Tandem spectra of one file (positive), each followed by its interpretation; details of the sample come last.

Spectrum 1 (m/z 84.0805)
strong (>30%): 56.0497 [C3H6N+] 57.0530 84.0806 [C5H10N+ precursor]
weak (<5%): 55.0544 [C4H7+] 67.0290 67.0542 [C5H7+] 69.0571
What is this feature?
Likely formula C5H9N ([M+H]+, ion C5H10N+). (p = 0.75). Retention time: 4.2 min.

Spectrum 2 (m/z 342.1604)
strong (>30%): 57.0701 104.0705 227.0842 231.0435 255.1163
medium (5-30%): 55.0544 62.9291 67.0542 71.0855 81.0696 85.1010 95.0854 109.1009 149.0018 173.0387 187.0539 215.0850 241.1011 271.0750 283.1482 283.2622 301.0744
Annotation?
Low-mass fragments fit 109.1009 C8H13+, 104.0705 C4H10NO2+, 95.0854 C7H11+, 85.1010 C6H13+, 81.0696 C6H9+, 71.0855 C5H11+, 67.0542 C5H7+, 57.0701 C4H9+, 55.0544 C4H7+. Candidate ion formulas, none certain: C19H21FN3O2+ 0.08. Retention time: 3.3 min.

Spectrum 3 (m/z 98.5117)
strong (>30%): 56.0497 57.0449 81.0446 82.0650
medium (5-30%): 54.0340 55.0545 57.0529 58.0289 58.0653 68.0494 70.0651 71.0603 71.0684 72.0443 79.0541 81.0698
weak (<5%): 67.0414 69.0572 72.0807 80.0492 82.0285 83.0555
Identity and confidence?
Unassigned. Retention time: 4.0 min.

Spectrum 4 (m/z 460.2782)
strong (>30%): 417.2367 [C19H39NaO6P+] 460.2806 [C21H44NNaO6P+ precursor]
medium (5-30%): 176.9921 [C3H7NaO5P+] 399.2260 [C19H37NaO5P+]
weak (<5%): 120.9657 145.9974 [C2H6NNaO3P+] 195.0023 337.2701 458.2609
Annotation?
Tentatively the lipid LPE O-16:1 (C21H44NO6P, [M+Na]+). (p = 0.54). Retention time: 3.0 min.

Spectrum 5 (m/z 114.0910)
strong (>30%): 114.0910 [C6H12NO+ precursor]
medium (5-30%): 69.0698 [C5H9+] 79.0540 [C6H7+] 91.0009 96.0805 [C6H10N+]
weak (<5%): 55.0180 [C3H3O+] 55.0543 [C4H7+] 67.0541 [C5H7+] 68.0494 [C4H6N+] 69.0333 [C4H5O+] 70.0367 71.0854 [C5H11+] 72.0441 [C3H6NO+] 72.0807 [C4H10N+] 81.9956 86.0597 [C4H8NO+] 86.0710 86.0961 [C5H12N+] 97.0647 [C6H9O+] 104.0814
Identity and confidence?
The ion is C6H12NO+. (p = 1.00). Retention time: 2.9 min.

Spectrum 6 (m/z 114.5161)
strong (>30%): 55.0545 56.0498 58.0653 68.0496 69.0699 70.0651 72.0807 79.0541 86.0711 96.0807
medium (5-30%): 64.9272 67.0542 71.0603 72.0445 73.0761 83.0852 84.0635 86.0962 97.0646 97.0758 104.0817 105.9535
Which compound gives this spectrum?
Unassigned. Retention time: 4.0 min.

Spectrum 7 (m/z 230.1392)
strong (>30%): 230.1395 [C12H16N5+ precursor]
medium (5-30%): 98.0961 [C6H12N+] 107.0600 [C6H7N2+] 124.0869 [C6H10N3+] 142.0860 148.0864 [C8H10N3+]
weak (<5%): 55.0545 [C4H7+] 70.0648 [C4H8N+] 72.0807 [C4H10N+] 81.0333 82.0648 [C5H8N+] 93.0694 [C7H9+] 98.0599 105.0697 [C8H9+] 110.0594 121.0642 128.0705 171.1384 184.0976 189.1134 [C10H13N4+] 212.1275 212.1642
Best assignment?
Tentative composition C12H16N5+. (p = 0.60). Retention time: 3.6 min.

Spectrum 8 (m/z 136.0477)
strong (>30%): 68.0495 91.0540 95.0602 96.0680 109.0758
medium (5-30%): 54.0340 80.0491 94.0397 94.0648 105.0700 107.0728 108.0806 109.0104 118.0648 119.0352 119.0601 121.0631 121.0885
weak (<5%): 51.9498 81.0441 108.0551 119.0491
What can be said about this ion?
The ion is C4H7N3NaO+. This ion alone may not settle the call. Retention time: 4.1 min.

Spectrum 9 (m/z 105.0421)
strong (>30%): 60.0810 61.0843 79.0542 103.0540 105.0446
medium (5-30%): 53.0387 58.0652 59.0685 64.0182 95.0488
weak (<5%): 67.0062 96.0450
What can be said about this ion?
Low-mass fragments fit 53.0387 C4H5+. Retention time: 4.0 min.

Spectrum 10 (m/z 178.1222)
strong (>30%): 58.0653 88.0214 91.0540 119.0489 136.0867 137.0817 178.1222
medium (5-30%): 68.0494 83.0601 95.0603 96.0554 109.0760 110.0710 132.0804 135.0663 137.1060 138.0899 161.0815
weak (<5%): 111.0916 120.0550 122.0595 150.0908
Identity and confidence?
Tentative composition C11H16NO+. This spectrum alone may not be enough to confirm it. Retention time: 4.1 min.

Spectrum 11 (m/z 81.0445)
strong (>30%): 54.0341 [C3H4N+] 81.0446 [C4H5N2+ precursor]
medium (5-30%): 53.0389 53.9977 79.0540
weak (<5%): 62.9899
What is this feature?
Likely formula C4H4N2 ([M+H]+, ion C4H5N2+). A better scan would help confirm this. (p = 0.85). Retention time: 3.8 min.
Structure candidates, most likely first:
- Pyrimidine, c1cncnc1 as [M+H]+ (0.31)
- 1H-imidazol-5-ylmethanol, OCc1cnc[nH]1 as [M+H-H2O]+ (0.06)
- Pyrazine, c1cnccn1 as [M+H]+ (0.03)
- none of these (0.60)

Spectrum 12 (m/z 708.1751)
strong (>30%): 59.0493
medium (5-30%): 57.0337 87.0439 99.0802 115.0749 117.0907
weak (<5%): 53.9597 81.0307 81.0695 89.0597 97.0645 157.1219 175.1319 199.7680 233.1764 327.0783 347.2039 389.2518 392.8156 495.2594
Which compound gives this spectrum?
Low-mass fragments fit 117.0907 C6H13O2+, 115.0749 C6H11O2+, 99.0802 C6H11O+, 87.0439 C4H7O2+, 59.0493 C3H7O+, 57.0337 C3H5O+. Retention time: 3.9 min.

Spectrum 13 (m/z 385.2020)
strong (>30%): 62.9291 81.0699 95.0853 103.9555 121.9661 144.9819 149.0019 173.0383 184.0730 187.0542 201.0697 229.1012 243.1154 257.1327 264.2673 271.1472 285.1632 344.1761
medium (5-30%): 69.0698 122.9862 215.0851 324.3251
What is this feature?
Low-mass fragments fit 95.0853 C7H11+, 81.0699 C6H9+, 69.0698 C5H9+. Retention time: 3.3 min.

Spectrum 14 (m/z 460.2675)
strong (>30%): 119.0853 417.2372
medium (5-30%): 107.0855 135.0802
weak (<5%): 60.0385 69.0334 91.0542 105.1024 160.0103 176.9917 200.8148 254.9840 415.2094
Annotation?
Low-mass fragments fit 135.0802 C9H11O+, 119.0853 C9H11+, 107.0855 C8H11+. Retention time: 3.6 min.

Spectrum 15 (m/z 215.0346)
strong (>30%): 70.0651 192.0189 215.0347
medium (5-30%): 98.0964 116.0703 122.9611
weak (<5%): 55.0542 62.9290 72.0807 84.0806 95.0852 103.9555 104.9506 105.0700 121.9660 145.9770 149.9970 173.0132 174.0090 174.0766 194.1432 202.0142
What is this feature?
Reads as iron adduct ion (FeC6H13N3O2+). (p = 0.89). Retention time: 3.7 min.

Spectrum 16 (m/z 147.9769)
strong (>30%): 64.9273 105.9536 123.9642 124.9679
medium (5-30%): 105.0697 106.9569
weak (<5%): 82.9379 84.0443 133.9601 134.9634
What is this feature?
Likely inorganic or metal-containing ion. (p = 0.80). Retention time: 3.8 min.

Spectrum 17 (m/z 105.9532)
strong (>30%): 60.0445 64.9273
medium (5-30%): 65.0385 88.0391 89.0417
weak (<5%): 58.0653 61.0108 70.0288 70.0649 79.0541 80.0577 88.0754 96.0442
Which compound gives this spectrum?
No confident match or formula. Retention time: 2.7 min.

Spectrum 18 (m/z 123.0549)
strong (>30%): 123.0550 [C6H7N2O+ precursor]
medium (5-30%): 80.0493 [C5H6N+] 96.0442 [C5H6NO+]
weak (<5%): 78.0336 81.0445 82.0524 82.0650 95.0489 95.0602 106.0286 [C6H4NO+] 106.0729
What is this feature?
[M+H]+ of C6H6N2O; best candidate, uncertain: Nicotinamide, NC(=O)c1cccnc1. Class: Pyridines and derivatives. (p = 0.63). Retention time: 3.8 min.
Structure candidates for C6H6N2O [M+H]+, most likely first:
- Nicotinamide, NC(=O)c1cccnc1 (0.63)
- 1,3-dihydropyrrolo[1,2-b]pyrazol-2-one, O=C1Cc2cccn2N1 (0.13)
- Isonicotinamide, NC(=O)c1ccncc1 (0.05)
- 3-amino-4-iminocyclohexa-2,5-dien-1-one, N=C1C=CC(=O)C=C1N (0.04)
- none of these (0.15)

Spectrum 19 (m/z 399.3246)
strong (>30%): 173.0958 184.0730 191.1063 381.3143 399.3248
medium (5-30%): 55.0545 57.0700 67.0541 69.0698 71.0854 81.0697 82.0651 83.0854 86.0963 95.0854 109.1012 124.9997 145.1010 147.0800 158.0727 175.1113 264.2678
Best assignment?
Neutral losses: H2O to 381.3143. Low-mass fragments fit 145.1010 C11H13+, 109.1012 C8H13+, 95.0854 C7H11+, 86.0963 C5H12N+, 83.0854 C6H11+, 82.0651 C5H8N+, 81.0697 C6H9+, 71.0854 C5H11+, 69.0698 C5H9+, 67.0541 C5H7+, 57.0700 C4H9+, 55.0545 C4H7+. Retention time: 3.3 min.

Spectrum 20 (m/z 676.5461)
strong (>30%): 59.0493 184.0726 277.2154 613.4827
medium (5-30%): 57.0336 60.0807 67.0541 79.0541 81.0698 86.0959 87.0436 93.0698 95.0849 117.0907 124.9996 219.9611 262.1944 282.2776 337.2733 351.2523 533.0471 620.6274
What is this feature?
Low-mass fragments fit 117.0907 C6H13O2+, 95.0849 C7H11+, 93.0698 C7H9+, 87.0436 C4H7O2+, 86.0959 C5H12N+, 81.0698 C6H9+, 79.0541 C6H7+, 67.0541 C5H7+, 60.0807 C3H10N+, 59.0493 C3H7O+, 57.0336 C3H5O+. Retention time: 3.8 min.

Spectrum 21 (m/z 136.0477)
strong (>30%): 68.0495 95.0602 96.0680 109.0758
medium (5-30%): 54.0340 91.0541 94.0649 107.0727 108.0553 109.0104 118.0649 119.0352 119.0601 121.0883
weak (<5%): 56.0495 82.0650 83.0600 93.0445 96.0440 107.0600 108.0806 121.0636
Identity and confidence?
The ion is C4H7N3NaO+. This ion alone may not settle the call. Retention time: 4.5 min.

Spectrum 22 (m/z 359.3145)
strong (>30%): 55.0543 [C4H7+] 57.0701 [C4H9+] 67.0543 [C5H7+] 69.0698 [C5H9+] 71.0855 [C5H11+] 81.0697 [C6H9+] 83.0854 [C6H11+] 85.1010 [C6H13+] 93.0697 [C7H9+] 95.0853 [C7H11+] 97.1013 [C7H13+] 109.1011 [C8H13+] 341.3047 [C21H41O3+]
medium (5-30%): 79.0541 [C6H7+] 91.0539 [C7H7+] 107.0853 [C8H11+] 111.1163 [C8H15+] 121.1007 [C9H13+] 123.1164 [C9H15+] 135.1167 [C10H15+] 267.2669 [C18H35O+] 277.2163
Best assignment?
Tentatively the lipid MG 18:0 (C21H42O4, [M+H]+). (p = 0.65). Retention time: 3.3 min.

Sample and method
Mass spectrometer: Q Exactive
Method: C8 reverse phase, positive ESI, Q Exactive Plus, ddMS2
Run type: pooled QC
Data set: Mice GIMap Stomach Positive
